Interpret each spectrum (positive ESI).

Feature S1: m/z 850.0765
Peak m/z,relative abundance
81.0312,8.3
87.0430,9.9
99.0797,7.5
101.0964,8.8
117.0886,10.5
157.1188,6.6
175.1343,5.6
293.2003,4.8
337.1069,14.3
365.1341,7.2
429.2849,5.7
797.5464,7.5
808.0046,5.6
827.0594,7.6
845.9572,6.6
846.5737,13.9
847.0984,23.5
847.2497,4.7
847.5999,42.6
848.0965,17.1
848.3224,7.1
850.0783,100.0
By mass alone: 101.0964 C6H13O+, 87.0430 C4H7O2+. Retention 588 s.

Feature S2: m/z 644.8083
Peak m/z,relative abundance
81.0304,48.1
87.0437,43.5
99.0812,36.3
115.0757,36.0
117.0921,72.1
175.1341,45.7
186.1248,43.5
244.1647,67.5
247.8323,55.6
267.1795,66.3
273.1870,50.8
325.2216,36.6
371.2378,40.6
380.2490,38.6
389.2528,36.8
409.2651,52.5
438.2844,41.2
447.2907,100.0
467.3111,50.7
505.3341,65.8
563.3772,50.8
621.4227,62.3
By mass alone: 115.0757 C6H11O2+, 99.0812 C6H11O+, 87.0437 C4H7O2+. Retention 589 s.

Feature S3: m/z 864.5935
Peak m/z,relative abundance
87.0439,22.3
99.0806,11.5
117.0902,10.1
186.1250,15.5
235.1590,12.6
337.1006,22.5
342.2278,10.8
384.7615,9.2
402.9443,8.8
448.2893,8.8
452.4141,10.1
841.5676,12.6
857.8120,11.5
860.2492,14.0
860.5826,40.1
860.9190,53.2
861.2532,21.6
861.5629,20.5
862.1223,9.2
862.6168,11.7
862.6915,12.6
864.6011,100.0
By mass alone: 99.0806 C6H11O+, 87.0439 C4H7O2+. Retention 589 s.

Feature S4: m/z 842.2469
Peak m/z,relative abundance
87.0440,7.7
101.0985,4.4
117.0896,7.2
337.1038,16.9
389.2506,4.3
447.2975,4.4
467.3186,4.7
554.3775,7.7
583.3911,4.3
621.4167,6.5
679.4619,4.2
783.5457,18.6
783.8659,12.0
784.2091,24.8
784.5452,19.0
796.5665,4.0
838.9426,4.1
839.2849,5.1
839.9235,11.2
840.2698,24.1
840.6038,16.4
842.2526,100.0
By mass alone: 87.0440 C4H7O2+. Retention 591 s.

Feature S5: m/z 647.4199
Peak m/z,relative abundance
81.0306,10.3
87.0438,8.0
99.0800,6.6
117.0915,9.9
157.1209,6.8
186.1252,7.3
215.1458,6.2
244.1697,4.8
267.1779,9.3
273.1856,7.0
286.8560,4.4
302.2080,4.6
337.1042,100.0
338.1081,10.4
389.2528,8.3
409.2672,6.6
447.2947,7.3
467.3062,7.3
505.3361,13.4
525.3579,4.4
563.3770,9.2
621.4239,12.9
By mass alone: 117.0915 C6H13O2+, 87.0438 C4H7O2+. Retention 591 s.

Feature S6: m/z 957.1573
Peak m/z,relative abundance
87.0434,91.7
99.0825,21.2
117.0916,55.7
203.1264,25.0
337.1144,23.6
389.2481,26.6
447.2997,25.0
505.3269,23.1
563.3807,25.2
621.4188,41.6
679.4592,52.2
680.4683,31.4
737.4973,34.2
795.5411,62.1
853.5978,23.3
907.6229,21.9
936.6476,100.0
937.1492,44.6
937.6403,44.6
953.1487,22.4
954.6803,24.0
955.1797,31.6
Mass differences fit HF to 937.1492. By mass alone: 117.0916 C6H13O2+, 87.0434 C4H7O2+. Retention 592 s.

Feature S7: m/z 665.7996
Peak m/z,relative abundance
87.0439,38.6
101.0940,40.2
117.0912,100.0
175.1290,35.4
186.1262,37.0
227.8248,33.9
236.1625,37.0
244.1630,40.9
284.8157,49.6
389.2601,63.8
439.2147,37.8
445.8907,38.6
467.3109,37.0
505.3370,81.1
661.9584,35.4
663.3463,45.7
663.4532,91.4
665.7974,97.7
Likely inorganic or metal-containing ion. This scan alone may not settle the call. (p = 0.74). Retention 592 s.

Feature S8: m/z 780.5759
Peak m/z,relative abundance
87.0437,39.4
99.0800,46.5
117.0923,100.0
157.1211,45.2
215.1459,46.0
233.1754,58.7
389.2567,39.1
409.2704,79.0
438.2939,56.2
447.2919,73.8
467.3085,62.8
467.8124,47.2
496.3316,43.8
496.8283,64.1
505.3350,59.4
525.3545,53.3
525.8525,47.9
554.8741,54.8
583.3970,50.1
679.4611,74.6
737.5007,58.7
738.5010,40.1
Ion formula probably C41H83NO10P+. Retention 592 s.

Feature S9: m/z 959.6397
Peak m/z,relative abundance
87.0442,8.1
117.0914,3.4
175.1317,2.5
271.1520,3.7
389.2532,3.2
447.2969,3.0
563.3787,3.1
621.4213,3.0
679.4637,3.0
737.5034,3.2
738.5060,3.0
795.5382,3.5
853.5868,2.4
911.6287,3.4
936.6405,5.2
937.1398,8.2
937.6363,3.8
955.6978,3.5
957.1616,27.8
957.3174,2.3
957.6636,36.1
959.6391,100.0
By mass alone: 117.0914 C6H13O2+, 87.0442 C4H7O2+. Retention 593 s.

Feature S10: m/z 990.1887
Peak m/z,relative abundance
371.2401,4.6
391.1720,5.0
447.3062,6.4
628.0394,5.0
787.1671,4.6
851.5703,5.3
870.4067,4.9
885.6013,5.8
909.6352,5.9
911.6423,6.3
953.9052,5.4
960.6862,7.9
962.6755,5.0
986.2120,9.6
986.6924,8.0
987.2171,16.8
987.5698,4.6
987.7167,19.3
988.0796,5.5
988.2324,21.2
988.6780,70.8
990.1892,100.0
No annotation. Retention 593 s.

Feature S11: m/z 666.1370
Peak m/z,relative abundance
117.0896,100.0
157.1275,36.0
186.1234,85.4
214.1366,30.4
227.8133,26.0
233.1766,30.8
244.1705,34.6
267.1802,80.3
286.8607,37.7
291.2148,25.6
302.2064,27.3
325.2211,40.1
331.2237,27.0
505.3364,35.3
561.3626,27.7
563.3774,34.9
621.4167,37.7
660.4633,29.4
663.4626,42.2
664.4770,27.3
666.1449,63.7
Likely inorganic or metal-containing ion. This scan alone may not settle the call. (p = 0.71). Retention 594 s.

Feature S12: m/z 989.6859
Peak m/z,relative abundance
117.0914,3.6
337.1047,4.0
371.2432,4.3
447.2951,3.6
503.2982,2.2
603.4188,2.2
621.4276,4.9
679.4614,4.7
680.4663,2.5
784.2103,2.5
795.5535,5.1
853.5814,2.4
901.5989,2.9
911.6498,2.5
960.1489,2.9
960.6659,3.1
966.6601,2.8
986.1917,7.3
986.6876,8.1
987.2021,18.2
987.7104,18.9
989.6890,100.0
By mass alone: 117.0914 C6H13O2+. Retention 594 s.

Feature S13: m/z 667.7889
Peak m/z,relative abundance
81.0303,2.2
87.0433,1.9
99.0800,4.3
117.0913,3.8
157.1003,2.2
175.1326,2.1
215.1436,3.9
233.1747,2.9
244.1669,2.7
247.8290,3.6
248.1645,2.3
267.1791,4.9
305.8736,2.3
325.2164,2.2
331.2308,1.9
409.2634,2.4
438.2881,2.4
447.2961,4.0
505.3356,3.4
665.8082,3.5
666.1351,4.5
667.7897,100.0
Likely inorganic or metal-containing ion. This scan alone may not settle the call. (p = 0.78). Retention 596 s.

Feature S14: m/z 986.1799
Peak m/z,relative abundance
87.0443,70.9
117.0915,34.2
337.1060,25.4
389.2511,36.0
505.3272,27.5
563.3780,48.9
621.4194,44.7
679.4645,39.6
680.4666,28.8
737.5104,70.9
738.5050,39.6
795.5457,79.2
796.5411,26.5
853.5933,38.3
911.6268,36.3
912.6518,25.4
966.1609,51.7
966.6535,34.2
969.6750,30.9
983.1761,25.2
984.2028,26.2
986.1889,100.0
By mass alone: 117.0915 C6H13O2+, 87.0443 C4H7O2+. Retention 600 s.

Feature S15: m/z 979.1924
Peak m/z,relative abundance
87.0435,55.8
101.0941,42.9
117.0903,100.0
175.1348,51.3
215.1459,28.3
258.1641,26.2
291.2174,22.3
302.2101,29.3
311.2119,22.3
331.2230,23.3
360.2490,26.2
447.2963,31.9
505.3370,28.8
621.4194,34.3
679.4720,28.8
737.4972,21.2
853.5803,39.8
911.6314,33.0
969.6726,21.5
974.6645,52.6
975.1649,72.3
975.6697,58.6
By mass alone: 87.0435 C4H7O2+. Retention 600 s.

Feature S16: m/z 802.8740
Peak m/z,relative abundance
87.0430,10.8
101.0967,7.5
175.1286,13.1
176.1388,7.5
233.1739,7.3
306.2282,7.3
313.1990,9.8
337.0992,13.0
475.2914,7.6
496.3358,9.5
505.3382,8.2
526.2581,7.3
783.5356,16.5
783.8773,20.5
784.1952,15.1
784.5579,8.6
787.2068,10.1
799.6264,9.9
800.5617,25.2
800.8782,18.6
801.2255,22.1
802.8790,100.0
By mass alone: 101.0967 C6H13O+, 87.0430 C4H7O2+. Retention 601 s.

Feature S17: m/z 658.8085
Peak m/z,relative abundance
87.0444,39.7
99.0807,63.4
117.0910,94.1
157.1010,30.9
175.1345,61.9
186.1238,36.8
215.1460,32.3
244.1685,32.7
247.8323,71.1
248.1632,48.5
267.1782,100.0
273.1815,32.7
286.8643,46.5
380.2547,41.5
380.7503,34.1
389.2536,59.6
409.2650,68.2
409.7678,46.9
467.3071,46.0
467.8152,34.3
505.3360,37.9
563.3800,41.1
By mass alone: 157.1010 C12H13+, 117.0910 C6H13O2+, 99.0807 C6H11O+, 87.0444 C4H7O2+. Retention 602 s.

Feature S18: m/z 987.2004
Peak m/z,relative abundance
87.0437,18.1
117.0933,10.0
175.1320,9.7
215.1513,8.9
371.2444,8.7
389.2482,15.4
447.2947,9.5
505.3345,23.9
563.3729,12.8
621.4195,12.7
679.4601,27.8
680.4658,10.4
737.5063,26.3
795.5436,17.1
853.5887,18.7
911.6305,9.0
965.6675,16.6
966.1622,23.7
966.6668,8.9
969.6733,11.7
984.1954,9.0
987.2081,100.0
By mass alone: 87.0437 C4H7O2+. Retention 603 s.

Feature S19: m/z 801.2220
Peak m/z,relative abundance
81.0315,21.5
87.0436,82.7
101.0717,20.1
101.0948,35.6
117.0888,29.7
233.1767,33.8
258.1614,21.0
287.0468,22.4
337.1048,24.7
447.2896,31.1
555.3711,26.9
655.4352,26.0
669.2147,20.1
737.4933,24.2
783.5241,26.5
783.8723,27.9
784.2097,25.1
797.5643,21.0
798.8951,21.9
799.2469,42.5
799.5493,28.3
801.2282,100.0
By mass alone: 101.0717 C4H9N2O+, 87.0436 C4H7O2+. Retention 605 s.

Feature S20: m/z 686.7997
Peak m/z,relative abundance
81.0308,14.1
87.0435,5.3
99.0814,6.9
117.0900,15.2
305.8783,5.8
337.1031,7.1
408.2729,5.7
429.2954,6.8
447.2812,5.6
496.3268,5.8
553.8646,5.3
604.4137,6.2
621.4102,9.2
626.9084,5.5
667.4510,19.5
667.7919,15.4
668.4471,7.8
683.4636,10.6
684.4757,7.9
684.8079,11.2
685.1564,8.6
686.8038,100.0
By mass alone: 87.0435 C4H7O2+. Retention 606 s.

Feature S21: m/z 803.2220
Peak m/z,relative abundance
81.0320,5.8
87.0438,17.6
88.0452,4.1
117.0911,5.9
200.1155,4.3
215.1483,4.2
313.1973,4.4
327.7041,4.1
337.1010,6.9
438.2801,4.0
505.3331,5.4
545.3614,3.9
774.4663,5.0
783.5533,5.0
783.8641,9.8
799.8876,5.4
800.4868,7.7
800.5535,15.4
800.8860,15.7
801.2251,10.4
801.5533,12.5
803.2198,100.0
By mass alone: 117.0911 C6H13O2+, 87.0438 C4H7O2+. Retention 608 s.

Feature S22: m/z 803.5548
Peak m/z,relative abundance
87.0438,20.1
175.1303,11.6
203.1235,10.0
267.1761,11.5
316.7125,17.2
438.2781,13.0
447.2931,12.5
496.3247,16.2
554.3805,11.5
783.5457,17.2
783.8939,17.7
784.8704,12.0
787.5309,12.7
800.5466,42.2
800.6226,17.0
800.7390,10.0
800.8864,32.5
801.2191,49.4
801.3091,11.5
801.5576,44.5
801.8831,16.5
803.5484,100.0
Mass differences fit HF to 783.5457. By mass alone: 87.0438 C4H7O2+. Retention 609 s.

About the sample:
Species: Homo sapiens
Instrument: maXis
Material: feces
Project: Danone fermentation study
Keywords: fecal, fermentation, fermented foods
